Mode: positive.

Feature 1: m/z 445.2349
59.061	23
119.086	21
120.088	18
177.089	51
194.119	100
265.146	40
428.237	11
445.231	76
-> Low-mass fragments fit 119.086 C9H11+, 59.061 C2H7N2+. It comes off at 67 s.

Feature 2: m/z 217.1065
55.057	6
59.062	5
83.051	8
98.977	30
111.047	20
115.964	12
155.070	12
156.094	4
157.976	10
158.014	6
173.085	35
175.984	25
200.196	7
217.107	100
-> Tentative composition C10H17O5+. May be an in-source fragment. It comes off at 69 s.

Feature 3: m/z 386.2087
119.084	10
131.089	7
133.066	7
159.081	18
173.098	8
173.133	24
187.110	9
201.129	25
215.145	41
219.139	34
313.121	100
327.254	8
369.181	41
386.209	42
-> Low-mass fragments fit 173.133 C13H17+. Tentative formulas, best first: C21H28N3O4+ 0.39; C24H29NNaO2+ 0.21. It comes off at 69 s.

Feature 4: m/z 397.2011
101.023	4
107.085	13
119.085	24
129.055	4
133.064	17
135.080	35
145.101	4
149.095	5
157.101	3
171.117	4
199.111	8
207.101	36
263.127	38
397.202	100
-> Tentative composition C24H29O5+. Estimated probability 0.58. It comes off at 70 s.
Chance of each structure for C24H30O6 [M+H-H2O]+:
  Dimethyldibenzylidene sorbitol, Cc1ccc(C2OC3COC(c4ccc(C)c(C)c4)OC3C(C(O)CO)O2)cc1C (10%)
  Cc1cc(C)cc(C2OC3COC(c4cc(C)cc(C)c4)OC3C(C(O)CO)O2)c1 (3%)
  something else (87%)
Peaks:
  101.023: C4H5O3+
  107.085: C8H11+
  119.085: C9H11+
  129.055: C6H9O3+
  135.080: C9H11O+
  145.101: C11H13+
  157.101: C12H13+
  171.117: C13H15+
  207.101: C12H15O3+
  263.127: C15H19O4+
  397.202: C24H29O5+ (precursor)

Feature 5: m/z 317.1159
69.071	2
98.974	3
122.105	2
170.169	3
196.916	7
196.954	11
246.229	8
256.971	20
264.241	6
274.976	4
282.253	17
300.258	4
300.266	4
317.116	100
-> Low-mass fragments fit 69.071 C5H9+. It comes off at 72 s.

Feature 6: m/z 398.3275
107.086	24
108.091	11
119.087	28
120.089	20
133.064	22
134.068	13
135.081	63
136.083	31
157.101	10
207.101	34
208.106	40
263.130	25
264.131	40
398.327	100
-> Tentative composition C23H44NO4+. It comes off at 72 s.

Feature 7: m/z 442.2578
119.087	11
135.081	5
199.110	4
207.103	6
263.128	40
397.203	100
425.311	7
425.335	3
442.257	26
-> Tentative composition C26H36NO5+. Another ion of the same compound would help confirm this. Estimated probability 0.57. It comes off at 72 s.
Peaks:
  135.081: C9H11O+
  207.103: C12H15O3+
  263.128: C15H19O4+
  397.203: C24H29O5+ (C2H7N lost)
  442.257: C26H36NO5+ (precursor)

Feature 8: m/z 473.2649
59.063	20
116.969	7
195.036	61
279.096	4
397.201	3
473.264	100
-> Tentative composition C22H43NaO7P+. Another ion of the same compound would help confirm this. It comes off at 73 s.

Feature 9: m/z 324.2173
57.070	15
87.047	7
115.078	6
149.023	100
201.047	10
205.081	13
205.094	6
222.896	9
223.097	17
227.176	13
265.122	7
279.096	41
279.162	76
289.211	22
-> Neutral losses: C2H7N to 279.162. Low-mass fragments fit 57.070 C4H9+. It comes off at 74 s.

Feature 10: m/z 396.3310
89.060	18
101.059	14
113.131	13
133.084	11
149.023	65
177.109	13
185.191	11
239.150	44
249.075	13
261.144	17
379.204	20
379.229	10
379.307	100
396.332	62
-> Neutral losses: NH3 to 379.307. Low-mass fragments fit 89.060 C4H9O2+. Often a marker: 89.060 (polyethylene glycol unit); isomers are possible. It comes off at 74 s.

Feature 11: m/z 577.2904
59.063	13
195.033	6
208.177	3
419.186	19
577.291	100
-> Tentative composition C29H47NaO8P+. Another ion of the same compound would help confirm this. Estimated probability 0.54. It comes off at 75 s.
Peaks:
  419.186: C19H32O8P+
  577.291: C29H47NaO8P+ (precursor)

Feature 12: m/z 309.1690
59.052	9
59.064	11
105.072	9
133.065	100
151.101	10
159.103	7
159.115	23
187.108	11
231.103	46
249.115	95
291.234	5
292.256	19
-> Tentative composition C17H25O5+. A better scan would help confirm this. It comes off at 76 s.

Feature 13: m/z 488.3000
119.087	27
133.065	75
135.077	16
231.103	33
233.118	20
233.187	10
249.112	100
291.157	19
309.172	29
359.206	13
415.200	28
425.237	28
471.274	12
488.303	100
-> Tentative composition C28H42NO6+. Estimated probability 0.67. It comes off at 77 s.
Peaks:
  133.065: C9H9O+
  231.103: C14H15O3+
  233.118: C14H17O3+
  249.112: C14H17O4+
  309.172: C17H25O5+
  471.274: C28H39O6+ (NH3 lost)
  488.303: C28H42NO6+ (precursor)

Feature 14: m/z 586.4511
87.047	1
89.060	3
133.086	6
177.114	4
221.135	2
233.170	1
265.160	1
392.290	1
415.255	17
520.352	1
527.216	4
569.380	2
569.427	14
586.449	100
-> Neutral losses: NH3 to 569.427. Low-mass fragments fit 89.060 C4H9O2+. Often a marker: 89.060 (polyethylene glycol unit); isomers are possible. It comes off at 83 s.

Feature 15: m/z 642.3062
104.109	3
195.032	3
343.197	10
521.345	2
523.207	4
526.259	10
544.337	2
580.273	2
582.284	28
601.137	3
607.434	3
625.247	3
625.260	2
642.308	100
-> [2M+NH4]+ of C19H20O4; probably Benzyl butyl phthalate, CCCCOC(=O)c1ccccc1C(=O)OCc1ccccc1 or a near isomer. Another ion of the same compound would help confirm this. Estimated probability 0.73. It comes off at 84 s.
Peaks:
  526.259: C33H36NO5+
  580.273: C36H38NO6+ (C2H6O2 lost)
  582.284: C36H40NO6+ (C2H4O2 lost)
  642.308: C38H44NO8+ (precursor)

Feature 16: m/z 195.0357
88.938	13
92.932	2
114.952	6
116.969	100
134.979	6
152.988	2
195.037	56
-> Likely inorganic or metal-containing ion. Estimated probability 0.80. It comes off at 84 s.

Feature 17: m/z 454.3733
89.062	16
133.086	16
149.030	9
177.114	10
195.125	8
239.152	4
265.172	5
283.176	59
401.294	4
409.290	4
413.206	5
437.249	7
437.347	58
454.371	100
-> Neutral losses: NH3 to 437.347. Low-mass fragments fit 133.086 C6H13O3+. Often a marker: 133.086 (polyethylene glycol unit); isomers are possible. It comes off at 89 s.

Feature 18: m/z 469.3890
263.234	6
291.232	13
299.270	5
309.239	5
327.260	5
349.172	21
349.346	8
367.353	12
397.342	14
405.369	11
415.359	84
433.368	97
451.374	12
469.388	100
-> Neutral losses: 2 H2O to 433.368, 3 H2O to 415.359. Tentative formulas, best first: C28H53O5+ 0.48. It comes off at 92 s.

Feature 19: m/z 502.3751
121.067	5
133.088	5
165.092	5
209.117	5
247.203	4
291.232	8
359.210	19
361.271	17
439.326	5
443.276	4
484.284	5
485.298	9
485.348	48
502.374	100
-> Tentative composition C27H52NO7+. A better scan would help confirm this. It comes off at 92 s.

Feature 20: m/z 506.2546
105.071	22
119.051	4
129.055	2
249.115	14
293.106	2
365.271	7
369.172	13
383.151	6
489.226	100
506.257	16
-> Tentative composition C30H36NO6+. Estimated probability 0.57. It comes off at 93 s.
Peaks:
  105.071: C8H9+
  249.115: C17H15NO+•
  369.172: C22H25O5+
  383.151: C22H23O6+
  489.226: C30H33O6+ (NH3 lost)
  506.257: C30H36NO6+ (precursor)

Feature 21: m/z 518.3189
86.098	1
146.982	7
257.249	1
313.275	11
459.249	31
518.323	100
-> Tentatively the lipid LPC 16:0 (C24H50NO7P, [M+Na]+). Estimated probability 0.63. It comes off at 93 s.
Peaks:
  146.982: C2H5NaO4P+
  313.275: C19H37O3+
  459.249: C21H41NaO7P+ (C3H9N lost)
  518.323: C24H50NNaO7P+ (precursor)

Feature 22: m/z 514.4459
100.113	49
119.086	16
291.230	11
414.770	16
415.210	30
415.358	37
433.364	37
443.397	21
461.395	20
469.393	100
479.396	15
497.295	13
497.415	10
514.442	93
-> Tentative composition C30H60NO5+. Estimated probability 0.70. It comes off at 95 s.
Peaks:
  119.086: C9H11+
  415.358: C28H47O2+ (C2H13NO3 lost)
  469.393: C28H53O5+ (C2H7N lost)

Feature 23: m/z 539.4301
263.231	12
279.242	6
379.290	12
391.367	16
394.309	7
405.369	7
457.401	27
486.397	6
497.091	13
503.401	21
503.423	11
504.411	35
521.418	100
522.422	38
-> Tentative composition C32H59O6+. A better scan would help confirm this. It comes off at 97 s.

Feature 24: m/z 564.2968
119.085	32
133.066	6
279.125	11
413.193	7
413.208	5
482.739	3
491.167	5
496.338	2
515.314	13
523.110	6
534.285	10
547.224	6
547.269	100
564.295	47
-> Tentative composition C33H42NO7+. Estimated probability 0.57. It comes off at 98 s.
Peaks:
  119.085: C9H11+
  133.066: C9H9O+
  279.125: C15H19O5+
  534.285: C32H40NO6+ (CH2O lost)
  547.269: C33H39O7+ (NH3 lost)
  564.295: C33H42NO7+ (precursor)

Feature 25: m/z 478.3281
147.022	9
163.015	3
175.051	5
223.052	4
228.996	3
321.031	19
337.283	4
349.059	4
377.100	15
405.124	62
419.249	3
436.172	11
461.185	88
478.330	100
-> Composition C24H49NO6P+; not identified further. Another ion of the same compound would help confirm this. Some main peaks are unassigned, so the spectrum may be mixed. It comes off at 99 s.

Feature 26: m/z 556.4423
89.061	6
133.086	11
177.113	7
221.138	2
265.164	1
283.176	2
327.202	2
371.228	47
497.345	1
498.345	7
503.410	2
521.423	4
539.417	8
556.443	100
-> [M+NH4]+ of C28H58O9; a weak lead is Octaethylene glycol monododecyl ether, CCCCCCCCCCCCOCCOCCOCCOCCOCCOCCOCCOCCO or something close to it. Class: Organooxygen compounds. Estimated probability 0.59. It comes off at 100 s.
Chance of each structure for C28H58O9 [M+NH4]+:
  Octaethylene glycol monododecyl ether, CCCCCCCCCCCCOCCOCCOCCOCCOCCOCCOCCOCCO (59%)
  CCCCCCCCCCC(C)OCCOCCOCCOCCOCCOCCOCCOCCO (in silico) (3%)
  something else (38%)
Peaks:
  133.086: C6H13O3+
  177.113: C8H17O4+
  327.202: C14H31O8+
  371.228: C16H35O9+
  539.417: C28H59O9+ (NH3 lost)
  556.443: C28H62NO9+ (precursor)

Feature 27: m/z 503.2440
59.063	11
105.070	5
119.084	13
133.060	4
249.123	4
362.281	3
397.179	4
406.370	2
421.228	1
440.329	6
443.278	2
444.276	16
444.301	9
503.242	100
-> Low-mass fragments fit 105.070 C8H9+. It comes off at 105 s.

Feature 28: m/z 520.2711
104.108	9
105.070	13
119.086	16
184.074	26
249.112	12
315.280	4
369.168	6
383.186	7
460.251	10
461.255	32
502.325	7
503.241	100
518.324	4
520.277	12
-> Tentative composition C31H38NO6+. Estimated probability 0.58. It comes off at 106 s.
Peaks:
  105.070: C8H9+
  119.086: C9H11+
  184.074: C9H12O4+•
  249.112: C14H17O4+
  369.168: C22H25O5+
  383.186: C23H27O5+
  460.251: C29H34NO4+ (C2H4O2 lost)
  461.255: C29H35NO4+•
  503.241: C31H35O6+ (NH3 lost)

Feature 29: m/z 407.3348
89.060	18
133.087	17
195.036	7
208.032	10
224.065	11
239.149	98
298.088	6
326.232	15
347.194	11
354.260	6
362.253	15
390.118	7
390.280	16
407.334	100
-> Low-mass fragments fit 133.087 C6H13O3+, 89.060 C4H9O2+. Often a marker: 133.087 (polyethylene glycol unit), 89.060 (polyethylene glycol unit); isomers are possible. Tentative formulas, best first: C22H47O6+ 0.16. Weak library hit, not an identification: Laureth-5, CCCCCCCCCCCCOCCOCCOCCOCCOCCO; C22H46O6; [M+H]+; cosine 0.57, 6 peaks. It comes off at 109 s.

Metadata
Organism or sample type: Homo sapiens
This injection: treatment: aromatase inhibitor therapy; time: 3 months; clinical group: stopped therapy within 6 months due to arthralgia; method: positive mode; material: serum
Title: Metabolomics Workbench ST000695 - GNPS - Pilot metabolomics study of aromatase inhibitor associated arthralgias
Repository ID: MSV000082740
